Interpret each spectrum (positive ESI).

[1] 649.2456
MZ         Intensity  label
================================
231.1133   11         C13H15N2O2+
255.1140   5          C15H15N2O2+
285.1196   7
299.1373   25
300.1375   7
301.1242   15
331.1405   5
345.0218   4
349.1398   5          C17H21N2O6+
427.1486   12
429.1688   7
513.2120   5
632.2454   4          C33H36N4O9+•
649.2497   100        C33H37N4O10+ precursor
Result: C33H37N4O10+; most likely C33H36N4O10 as [M+H]+. No structure assigned. Confidence 0.88. Retention 22 s.

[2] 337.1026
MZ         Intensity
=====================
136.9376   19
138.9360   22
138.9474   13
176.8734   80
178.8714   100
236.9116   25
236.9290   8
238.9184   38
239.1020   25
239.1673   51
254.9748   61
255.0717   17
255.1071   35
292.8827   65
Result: Tentative composition C18H18NaO5+. Another ion of the same compound would help confirm this. Retention 29 s.

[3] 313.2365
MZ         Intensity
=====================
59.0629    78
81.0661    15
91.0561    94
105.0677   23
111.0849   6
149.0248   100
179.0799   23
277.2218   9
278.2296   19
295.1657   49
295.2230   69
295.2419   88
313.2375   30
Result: Tentative composition C18H33O4+. Retention 31 s.

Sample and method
Sample: run type: pooled QC; method: positive mode
Data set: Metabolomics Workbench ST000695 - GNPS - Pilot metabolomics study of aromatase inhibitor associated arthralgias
